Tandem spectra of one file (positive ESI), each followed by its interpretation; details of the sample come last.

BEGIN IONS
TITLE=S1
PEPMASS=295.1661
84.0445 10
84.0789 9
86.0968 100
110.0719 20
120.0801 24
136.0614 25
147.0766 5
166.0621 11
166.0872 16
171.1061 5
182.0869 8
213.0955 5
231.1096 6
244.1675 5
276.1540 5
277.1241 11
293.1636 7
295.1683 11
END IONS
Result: Likely H-Leu-Tyr-OH, CC(C)CC(N)C(=O)NC(Cc1ccc(O)cc1)C(=O)O or a close isomer (C15H22N2O4, [M+H]+). Retention time: 1.1 min.
Structure candidates for C15H22N2O4 [M+H]+, most likely first: H-Leu-Tyr-OH, CC(C)CC(N)C(=O)NC(Cc1ccc(O)cc1)C(=O)O 19% | Ile-Tyr, CCC(C)C(N)C(=O)NC(Cc1ccc(O)cc1)C(=O)O 10% | other 71%
Assigned peaks: 84.0445 C4H6NO+ | 86.0968 C5H12N+ | 120.0801 C8H10N+ | 136.0614 C4H10NO4+ | 147.0766 C5H11N2O3+ | 166.0621 C9H10O3+• | 166.0872 C9H12NO2+

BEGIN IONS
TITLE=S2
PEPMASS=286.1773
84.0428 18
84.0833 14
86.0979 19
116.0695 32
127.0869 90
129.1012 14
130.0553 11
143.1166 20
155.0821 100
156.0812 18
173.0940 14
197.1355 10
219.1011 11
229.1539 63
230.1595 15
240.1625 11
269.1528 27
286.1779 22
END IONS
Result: Ion C13H24N3O4+, likely [M+H]+ of C13H23N3O4; structure open. This scan alone may not settle the call. Retention time: 1.1 min.
Structure candidates for C13H23N3O4 [M+H]+, most likely first: Gly-Pro-Ile, CCC(C)C(NC(=O)C1CCCN1C(=O)CN)C(=O)O 12% | Gly-Pro-Leu, CC(C)CC(NC(=O)C1CCCN1C(=O)CN)C(=O)O 10% | other 78%
Assigned peaks: 127.0869 C6H11N2O+ | 155.0821 C7H11N2O2+ | 156.0812 C11H10N+ | 173.0940 C10H11N3+• | 229.1539 C11H21N2O3+ | 286.1779 C13H24N3O4+ precursor

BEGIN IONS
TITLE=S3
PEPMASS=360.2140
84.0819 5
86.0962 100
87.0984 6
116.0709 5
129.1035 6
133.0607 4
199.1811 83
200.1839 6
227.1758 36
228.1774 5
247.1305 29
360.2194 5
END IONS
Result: Ion C16H30N3O6+, likely [M+H]+ of C16H29N3O6; structure open. Retention time: 1.1 min.
Structure candidates for C16H29N3O6 [M+H]+, most likely first: Ile-Ile-Asp, CCC(C)C(N)C(=O)NC(C(=O)NC(CC(=O)O)C(=O)O)C(C)CC 11% | Ile-Leu-Asp, CCC(C)C(N)C(=O)NC(CC(C)C)C(=O)NC(CC(=O)O)C(=O)O 9% | Leu-Ile-Asp, CCC(C)C(NC(=O)C(N)CC(C)C)C(=O)NC(CC(=O)O)C(=O)O 8% | Leu-Leu-Asp, CC(C)CC(N)C(=O)NC(CC(C)C)C(=O)NC(CC(=O)O)C(=O)O 6% | other 66%
Assigned peaks: 84.0819 C5H10N+ | 86.0962 C5H12N+ | 116.0709 C5H10NO2+ | 129.1035 C6H13N2O+ | 133.0607 C4H9N2O3+ | 199.1811 C11H23N2O+ | 227.1758 C12H23N2O2+ | 247.1305 C10H19N2O5+

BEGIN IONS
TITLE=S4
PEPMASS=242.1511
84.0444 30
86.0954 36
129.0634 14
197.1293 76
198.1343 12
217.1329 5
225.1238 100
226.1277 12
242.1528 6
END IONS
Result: [M+H]+ of C11H19N3O3; a weak lead is CC(C)CC1NC(=O)C(CCC(N)=O)NC1=O or something close to it. This scan alone may not settle the call. Retention time: 1.1 min.
Structure candidates for C11H19N3O3 [M+H]+, most likely first: CC(C)CC1NC(=O)C(CCC(N)=O)NC1=O 63% | other 37%
Assigned peaks: 84.0444 C4H6NO+ | 197.1293 C10H17N2O2+ | 225.1238 C11H17N2O3+ | 242.1528 C11H20N3O3+ precursor

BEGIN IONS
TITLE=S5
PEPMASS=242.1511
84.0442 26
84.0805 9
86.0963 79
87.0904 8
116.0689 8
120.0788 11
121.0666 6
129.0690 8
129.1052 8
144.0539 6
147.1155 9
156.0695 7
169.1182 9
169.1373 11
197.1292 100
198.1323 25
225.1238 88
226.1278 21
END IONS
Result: [M+H]+ of C11H19N3O3; a weak lead is CC(C)CC1NC(=O)C(CCC(N)=O)NC1=O or something close to it. Retention time: 1.1 min.
Structure candidates for C11H19N3O3 [M+H]+, most likely first: CC(C)CC1NC(=O)C(CCC(N)=O)NC1=O 66% | 3-(5-butan-2-yl-3,6-dioxopiperazin-2-yl)propanamide, CCC(C)C1NC(=O)C(CCC(N)=O)NC1=O (in silico) 3% | other 31%
Assigned peaks: 84.0442 C4H6NO+ | 84.0805 C5H10N+ | 86.0963 C5H12N+ | 129.0690 C10H9+ | 197.1292 C10H17N2O2+ | 225.1238 C11H17N2O3+

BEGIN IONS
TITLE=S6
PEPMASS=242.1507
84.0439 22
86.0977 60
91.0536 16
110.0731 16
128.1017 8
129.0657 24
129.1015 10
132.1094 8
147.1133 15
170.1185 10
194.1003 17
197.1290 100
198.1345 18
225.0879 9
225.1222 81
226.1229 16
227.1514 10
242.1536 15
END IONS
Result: Best ion formula, uncertain: C11H20N3O3+. Retention time: 1.1 min.
Structure candidates for C11H19N3O3 [M+H]+, most likely first: 2-(butan-2-ylamino)-N-(2,6-dioxopiperidin-3-yl)acetamide, CCC(C)NCC(=O)NC1CCC(=O)NC1=O 6% | CC(C)CC1NC(=O)C(CCC(N)=O)NC1=O 5% | CCC(C)C(NC(=O)C1CCC(=O)N1)C(N)=O (in silico) 3% | other 86%
Assigned peaks: 84.0439 C4H6NO+ | 91.0536 C7H7+ | 129.0657 C5H9N2O2+ | 129.1015 C6H13N2O+ | 147.1133 C6H15N2O2+ | 170.1185 C9H16NO2+ | 197.1290 C10H17N2O2+ | 225.1222 C11H17N2O3+

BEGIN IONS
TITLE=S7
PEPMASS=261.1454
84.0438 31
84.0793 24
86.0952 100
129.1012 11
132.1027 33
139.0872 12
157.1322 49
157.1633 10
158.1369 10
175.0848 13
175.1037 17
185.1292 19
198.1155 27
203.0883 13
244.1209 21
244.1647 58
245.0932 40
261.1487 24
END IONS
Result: Composition C11H21N2O5+; not identified further. This scan alone may not settle the call. Retention time: 1.1 min.

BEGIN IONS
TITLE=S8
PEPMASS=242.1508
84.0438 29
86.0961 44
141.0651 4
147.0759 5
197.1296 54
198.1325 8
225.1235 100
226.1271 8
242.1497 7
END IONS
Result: [M+H]+ of C11H19N3O3; a weak lead is CC(C)CC1NC(=O)C(CCC(N)=O)NC1=O or something close to it. Retention time: 1.2 min.
Structure candidates for C11H19N3O3 [M+H]+, most likely first: CC(C)CC1NC(=O)C(CCC(N)=O)NC1=O 61% | 3-(5-butan-2-yl-3,6-dioxopiperazin-2-yl)propanamide, CCC(C)C1NC(=O)C(CCC(N)=O)NC1=O (in silico) 3% | other 36%
Assigned peaks: 84.0438 C4H6NO+ | 86.0961 C5H12N+ | 141.0651 C6H9N2O2+ | 147.0759 C5H11N2O3+ | 197.1296 C10H17N2O2+ | 225.1235 C11H17N2O3+ | 242.1497 C11H20N3O3+ precursor

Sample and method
Organism or sample type: Escherichia coli
MS platform: maXis 4G
Preparation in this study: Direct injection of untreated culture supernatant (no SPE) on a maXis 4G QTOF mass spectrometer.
Setting: American Gut bloom isolates
Material: culture supernatant
Method: direct injection, maXis 4G
Extract: untreated, no SPE
Data set: AMG Bloom Attack untreated supernatant
